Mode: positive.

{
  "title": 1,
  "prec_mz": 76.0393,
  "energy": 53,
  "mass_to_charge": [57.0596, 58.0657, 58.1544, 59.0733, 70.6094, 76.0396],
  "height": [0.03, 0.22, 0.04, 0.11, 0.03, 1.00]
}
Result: Tentative composition C2H6NO2+. tR 722 s.

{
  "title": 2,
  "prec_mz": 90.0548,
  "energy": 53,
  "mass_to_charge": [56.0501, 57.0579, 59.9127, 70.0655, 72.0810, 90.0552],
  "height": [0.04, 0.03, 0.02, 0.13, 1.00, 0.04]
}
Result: Composition C3H8NO2+; not identified further. This scan alone may not settle the call. Much of the strong signal is not assigned to this ion. tR 732 s.

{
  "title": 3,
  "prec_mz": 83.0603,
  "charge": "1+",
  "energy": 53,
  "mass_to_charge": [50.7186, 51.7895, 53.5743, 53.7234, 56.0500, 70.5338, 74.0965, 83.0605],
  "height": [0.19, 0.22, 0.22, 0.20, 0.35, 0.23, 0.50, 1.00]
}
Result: C4H7N2+; most likely C4H6N2 as [M+H]+. No structure assigned. Much of the strong signal is not assigned to this ion. tR 713 s.

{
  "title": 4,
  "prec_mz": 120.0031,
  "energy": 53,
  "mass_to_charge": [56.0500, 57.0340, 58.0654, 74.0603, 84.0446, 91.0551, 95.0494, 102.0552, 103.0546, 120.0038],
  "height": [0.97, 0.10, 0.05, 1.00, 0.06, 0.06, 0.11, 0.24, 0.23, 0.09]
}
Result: Unassigned. tR 723 s.

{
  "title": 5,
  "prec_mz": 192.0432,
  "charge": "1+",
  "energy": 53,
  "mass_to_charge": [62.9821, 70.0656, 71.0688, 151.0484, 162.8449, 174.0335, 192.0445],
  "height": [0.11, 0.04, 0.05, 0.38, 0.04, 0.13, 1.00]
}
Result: Neutral losses: H2O to 174.0335. tR 720 s.

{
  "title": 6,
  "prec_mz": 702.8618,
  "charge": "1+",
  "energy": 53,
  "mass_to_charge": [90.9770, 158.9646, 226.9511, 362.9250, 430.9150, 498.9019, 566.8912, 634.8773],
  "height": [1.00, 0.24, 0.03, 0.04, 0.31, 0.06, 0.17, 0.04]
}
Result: Reads as salt cluster ion (C10H10O20Na11+). (p = 0.89). tR 710 s.

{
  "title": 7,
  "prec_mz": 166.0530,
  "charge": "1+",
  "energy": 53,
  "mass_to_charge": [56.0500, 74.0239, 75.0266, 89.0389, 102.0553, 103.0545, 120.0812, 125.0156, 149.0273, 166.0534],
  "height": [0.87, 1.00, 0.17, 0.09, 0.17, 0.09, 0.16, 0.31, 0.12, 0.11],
  "ann": ["C3H6N+", "C2H4NO2+ (loss of C3H8OS)", "", "", "C4H8NO2+ from *CCC(N)C(=O)O", "", "", "", "C5H9O3S+ (loss of NH3)", "precursor"]
}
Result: [M+H]+ of C5H11NO3S, probably Methionine sulfoxide, C[S+]([O-])CCC(N)C(=O)O. Likely class: Carboxylic acids and derivatives. (p = 0.85). tR 723 s.
Ranked candidates for C5H11NO3S [M+H]+: Methionine sulfoxide, C[S+]([O-])CCC(N)C(=O)O, p=0.85; not listed, p=0.15

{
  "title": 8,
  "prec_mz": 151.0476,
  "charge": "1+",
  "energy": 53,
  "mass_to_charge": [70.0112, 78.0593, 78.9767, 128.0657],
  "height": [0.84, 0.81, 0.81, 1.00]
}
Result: Tentative composition C5H8N2NaO2+. Another ion of the same compound would help confirm this. Much of the strong signal is not assigned to this ion. tR 726 s.

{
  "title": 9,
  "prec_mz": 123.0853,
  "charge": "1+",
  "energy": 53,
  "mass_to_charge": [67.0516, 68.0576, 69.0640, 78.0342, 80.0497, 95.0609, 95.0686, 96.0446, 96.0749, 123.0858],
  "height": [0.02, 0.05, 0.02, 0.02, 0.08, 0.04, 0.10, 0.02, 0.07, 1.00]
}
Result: Neutral losses: HCN to 96.0749. tR 726 s.

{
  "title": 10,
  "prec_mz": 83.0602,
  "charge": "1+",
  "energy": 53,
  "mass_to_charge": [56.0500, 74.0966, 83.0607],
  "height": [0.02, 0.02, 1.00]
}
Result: C4H7N2+; most likely C4H6N2 as [M+H]+. No structure assigned. tR 735 s.

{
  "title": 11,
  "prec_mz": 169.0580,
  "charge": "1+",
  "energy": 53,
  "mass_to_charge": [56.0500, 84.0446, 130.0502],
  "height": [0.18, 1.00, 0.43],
  "ann": ["C3H6N+", "C4H6NO+ (loss of CH4NNaO2)", "C5H8NO3+ (loss of H2NNa)"]
}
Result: C5H10N2NaO3+; most likely C5H10N2O3 as [M+Na]+. No structure assigned. (p = 0.79). tR 720 s.
Ranked candidates for C5H10N2O3 [M+Na]+: Glutamine, NC(=O)CCC(N)C(=O)O, p=0.19; not listed, p=0.81

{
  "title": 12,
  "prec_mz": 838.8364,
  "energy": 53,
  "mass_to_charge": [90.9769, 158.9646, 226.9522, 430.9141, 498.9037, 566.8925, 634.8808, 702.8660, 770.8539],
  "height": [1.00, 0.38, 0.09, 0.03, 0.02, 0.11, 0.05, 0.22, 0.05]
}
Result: Reads as salt cluster ion (C12H8O20F6Na11+). (p = 0.92). tR 710 s.

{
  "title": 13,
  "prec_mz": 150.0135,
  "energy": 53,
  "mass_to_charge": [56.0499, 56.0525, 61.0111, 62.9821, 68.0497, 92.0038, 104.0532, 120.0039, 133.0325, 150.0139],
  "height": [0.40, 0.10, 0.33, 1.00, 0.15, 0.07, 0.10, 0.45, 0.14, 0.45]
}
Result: Neutral losses: CH2O to 120.0039. tR 729 s.

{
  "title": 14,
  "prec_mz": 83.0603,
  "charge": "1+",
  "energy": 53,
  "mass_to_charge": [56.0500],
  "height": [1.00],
  "ann": ["C3H6N+ (loss of HCN)"]
}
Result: C4H7N2+; most likely C4H6N2 as [M+H]+. No structure assigned. This scan alone may not settle the call. (p = 0.71). tR 716 s.
Ranked candidates for C4H6N2 [M+H]+: Fomepizole, Cc1cn[nH]c1, p=0.33; 1-Methylimidazole, Cn1ccnc1, p=0.11; 4-methylimidazole, Cc1cnc[nH]1, p=0.05; not listed, p=0.51

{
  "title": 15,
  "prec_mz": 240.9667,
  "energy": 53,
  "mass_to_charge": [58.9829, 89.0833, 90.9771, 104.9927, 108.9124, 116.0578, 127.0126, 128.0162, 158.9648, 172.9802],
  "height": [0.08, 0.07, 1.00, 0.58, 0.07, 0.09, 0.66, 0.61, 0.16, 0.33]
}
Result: Reads as salt cluster ion (C4H3O4F3Na3+). (p = 0.97). tR 713 s.

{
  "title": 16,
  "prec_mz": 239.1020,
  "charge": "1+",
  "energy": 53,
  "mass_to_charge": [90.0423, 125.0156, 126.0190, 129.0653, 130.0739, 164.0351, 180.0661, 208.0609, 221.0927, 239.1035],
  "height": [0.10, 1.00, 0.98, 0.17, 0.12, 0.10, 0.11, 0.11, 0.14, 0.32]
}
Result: Composition C13H17ClNO+; not identified further. The selected precursor is its M+1 isotope peak. tR 726 s.

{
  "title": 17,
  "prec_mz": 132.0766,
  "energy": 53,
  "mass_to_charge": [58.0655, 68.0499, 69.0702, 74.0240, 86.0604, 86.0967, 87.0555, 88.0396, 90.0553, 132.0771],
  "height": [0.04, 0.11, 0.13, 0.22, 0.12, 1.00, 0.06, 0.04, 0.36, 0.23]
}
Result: Composition C4H10N3O2+; not identified further. Much of the strong signal is not assigned to this ion. The spectrum may be mixed. tR 736 s.

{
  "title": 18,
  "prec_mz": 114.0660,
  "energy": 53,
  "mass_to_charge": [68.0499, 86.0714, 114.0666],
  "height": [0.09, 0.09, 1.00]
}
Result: Composition C4H8N3O+; not identified further. This scan alone may not settle the call. tR 726 s.

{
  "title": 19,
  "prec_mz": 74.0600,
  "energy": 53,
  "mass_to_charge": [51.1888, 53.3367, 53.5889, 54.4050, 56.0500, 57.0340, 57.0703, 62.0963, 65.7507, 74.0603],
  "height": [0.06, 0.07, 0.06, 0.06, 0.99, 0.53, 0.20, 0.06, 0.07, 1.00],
  "ann": ["", "", "", "", "C3H6N+ (loss of H2O)", "C3H5O+ (loss of NH3)", "", "", "", "precursor"]
}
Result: Tentatively Aminoacetone, CC(=O)CN (C3H7NO, [M+H]+). (p = 0.52) The spectrum may be mixed. tR 736 s.
Ranked candidates for C3H7NO [M+H]+: Aminoacetone, CC(=O)CN, p=0.52; not listed, p=0.48

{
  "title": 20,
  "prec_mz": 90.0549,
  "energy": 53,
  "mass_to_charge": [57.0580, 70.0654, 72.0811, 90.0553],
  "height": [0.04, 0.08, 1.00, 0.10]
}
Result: Composition C3H8NO2+; not identified further. Much of the strong signal is not assigned to this ion. tR 710 s.

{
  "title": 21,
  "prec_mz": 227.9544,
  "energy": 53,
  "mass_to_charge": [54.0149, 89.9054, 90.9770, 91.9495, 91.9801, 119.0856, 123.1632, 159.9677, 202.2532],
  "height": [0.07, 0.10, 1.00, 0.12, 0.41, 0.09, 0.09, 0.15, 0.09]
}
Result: Reads as inorganic or metal-containing ion. (p = 0.80). tR 713 s.

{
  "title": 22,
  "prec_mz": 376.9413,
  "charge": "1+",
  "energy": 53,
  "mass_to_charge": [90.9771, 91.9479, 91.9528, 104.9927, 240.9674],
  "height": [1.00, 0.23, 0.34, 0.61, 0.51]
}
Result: Tentatively Phenkapton, CCOP(=S)(OCC)SCSc1cc(Cl)ccc1Cl (C11H15Cl2O2PS3, [M+H]+). (p = 0.55). tR 713 s.
Ranked candidates for C11H15Cl2O2PS3 [M+H]+: Phenkapton, CCOP(=S)(OCC)SCSc1cc(Cl)ccc1Cl, p=0.55; not listed, p=0.45

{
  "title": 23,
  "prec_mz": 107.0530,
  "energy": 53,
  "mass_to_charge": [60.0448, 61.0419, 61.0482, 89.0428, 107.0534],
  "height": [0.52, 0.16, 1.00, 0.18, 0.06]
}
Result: Composition C3H8NO3+; not identified further. The selected precursor is its M+1 isotope peak. tR 732 s.

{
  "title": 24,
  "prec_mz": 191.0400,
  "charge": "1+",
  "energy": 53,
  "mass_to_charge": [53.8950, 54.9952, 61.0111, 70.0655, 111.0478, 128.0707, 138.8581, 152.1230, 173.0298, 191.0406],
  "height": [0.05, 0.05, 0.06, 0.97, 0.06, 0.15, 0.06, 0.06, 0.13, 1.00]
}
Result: Neutral losses: H2O to 173.0298. tR 713 s.

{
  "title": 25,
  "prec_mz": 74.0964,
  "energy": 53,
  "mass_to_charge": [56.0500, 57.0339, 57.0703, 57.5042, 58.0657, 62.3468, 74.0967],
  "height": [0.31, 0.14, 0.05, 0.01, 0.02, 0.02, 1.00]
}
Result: Tentative composition C4H12N+. tR 726 s.

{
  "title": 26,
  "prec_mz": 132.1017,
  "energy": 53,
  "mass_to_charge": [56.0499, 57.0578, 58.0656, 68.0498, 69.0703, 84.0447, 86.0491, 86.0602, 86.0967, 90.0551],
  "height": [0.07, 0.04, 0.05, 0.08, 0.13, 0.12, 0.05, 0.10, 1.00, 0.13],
  "ann": ["C3H6N+ (loss of C3H8O2)", "", "C3H8N+ (loss of C3H6O2)", "C4H6N+ (loss of C2H8O2)", "C5H9+ (loss of CH5NO2)", "C4H6NO+ (loss of C2H8O)", "", "C4H8NO+ (loss of C2H6O)", "C5H12N+ (loss of CH2O2)", "C3H8NO2+ (loss of C3H6)"]
}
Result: Tentatively Leucine, CC(C)CC(N)C(=O)O or a related isomer (C6H13NO2, [M+H]+). Likely class: Carboxylic acids and derivatives. (p = 0.53). tR 723 s.
Ranked candidates for C6H13NO2 [M+H]+: Leucine, CC(C)CC(N)C(=O)O, p=0.53; Isoleucine, CCC(C)C(N)C(=O)O, p=0.06; not listed, p=0.41

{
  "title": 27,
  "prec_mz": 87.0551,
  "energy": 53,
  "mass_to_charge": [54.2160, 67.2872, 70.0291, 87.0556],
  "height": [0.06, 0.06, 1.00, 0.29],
  "ann": ["", "", "C3H4NO+ (loss of NH3)", "precursor"]
}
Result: C3H7N2O+; most likely C3H6N2O as [M+H]+. No structure assigned. This scan alone may not settle the call. (p = 0.84). tR 733 s.
Ranked candidates for C3H6N2O [M+H]+: 2-Imidazolidinone, O=C1NCCN1, p=0.29; 2-aminoprop-2-enamide, C=C(N)C(N)=O, p=0.03; not listed, p=0.68

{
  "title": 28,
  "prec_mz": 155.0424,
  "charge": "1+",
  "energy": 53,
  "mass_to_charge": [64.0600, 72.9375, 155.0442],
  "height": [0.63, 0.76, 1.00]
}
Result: Tentative composition C4H8N2NaO3+. This scan alone may not settle the call. tR 733 s.

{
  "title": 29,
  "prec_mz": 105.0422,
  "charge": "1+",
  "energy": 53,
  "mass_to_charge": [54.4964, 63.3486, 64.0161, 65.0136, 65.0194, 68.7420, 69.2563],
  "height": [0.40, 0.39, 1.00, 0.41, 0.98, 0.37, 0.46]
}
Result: Composition C4H6N2Na+; not identified further. Another ion of the same compound would help confirm this. Much of the strong signal is not assigned to this ion. tR 710 s.

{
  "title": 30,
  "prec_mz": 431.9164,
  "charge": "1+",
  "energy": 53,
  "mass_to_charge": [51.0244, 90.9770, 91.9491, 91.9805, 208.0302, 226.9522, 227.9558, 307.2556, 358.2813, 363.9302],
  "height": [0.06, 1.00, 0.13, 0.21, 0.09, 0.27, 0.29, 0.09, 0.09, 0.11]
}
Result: Reads as inorganic or metal-containing ion. (p = 0.80). tR 713 s.

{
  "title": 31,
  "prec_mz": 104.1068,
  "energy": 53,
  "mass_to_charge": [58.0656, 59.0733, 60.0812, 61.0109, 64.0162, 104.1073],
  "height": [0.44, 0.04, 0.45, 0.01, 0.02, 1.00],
  "ann": ["C3H8N+ (loss of C2H6O)", "", "C3H10N+ (loss of C2H4O)", "", "", "precursor"]
}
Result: Tentatively Choline, C[N+](C)(C)CCO (C5H14NO, [M]+). Likely class: Organonitrogen compounds. (p = 0.59). tR 726 s.
Ranked candidates for C5H14NO [M]+: Choline, C[N+](C)(C)CCO, p=0.59; not listed, p=0.41

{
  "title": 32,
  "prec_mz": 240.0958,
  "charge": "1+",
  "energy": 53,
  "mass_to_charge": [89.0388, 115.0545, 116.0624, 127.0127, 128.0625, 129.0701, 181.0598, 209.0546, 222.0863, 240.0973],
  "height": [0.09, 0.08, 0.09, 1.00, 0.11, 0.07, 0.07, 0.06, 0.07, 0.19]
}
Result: Composition C13H17ClNO+; not identified further. The selected precursor is its M+2 isotope peak. tR 723 s.

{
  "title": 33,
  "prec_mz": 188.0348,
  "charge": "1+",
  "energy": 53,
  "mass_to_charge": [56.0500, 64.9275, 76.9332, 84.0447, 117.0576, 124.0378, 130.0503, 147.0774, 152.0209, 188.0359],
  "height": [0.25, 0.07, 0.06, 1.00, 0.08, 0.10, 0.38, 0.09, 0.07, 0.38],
  "ann": ["C3H6N+", "", "", "C4H6NO+", "", "C4H7NNaO2+ (loss of CH4OS)", "C5H8NO3+ (loss of H3NaS)", "", "", "precursor"]
}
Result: [M+Na]+ of C5H11NO3S, probably Methionine sulfoxide, C[S+]([O-])CCC(N)C(=O)O. (p = 0.76). tR 726 s.
Ranked candidates for C5H11NO3S [M+Na]+: Methionine sulfoxide, C[S+]([O-])CCC(N)C(=O)O, p=0.76; not listed, p=0.24

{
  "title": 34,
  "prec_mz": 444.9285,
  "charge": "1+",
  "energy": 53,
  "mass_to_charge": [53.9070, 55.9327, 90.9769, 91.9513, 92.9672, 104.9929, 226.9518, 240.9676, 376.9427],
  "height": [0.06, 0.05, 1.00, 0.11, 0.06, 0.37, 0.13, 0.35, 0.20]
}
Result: Reads as inorganic or metal-containing ion. (p = 0.80). tR 713 s.

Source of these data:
Organism: Rattus norvegicus
MS platform: Thermo Q Exactive Orbitrap
Treatment: fluoxetine
Material: serum
Time: 3 weeks treatment
Dose: 15 mg/kg/day
Health: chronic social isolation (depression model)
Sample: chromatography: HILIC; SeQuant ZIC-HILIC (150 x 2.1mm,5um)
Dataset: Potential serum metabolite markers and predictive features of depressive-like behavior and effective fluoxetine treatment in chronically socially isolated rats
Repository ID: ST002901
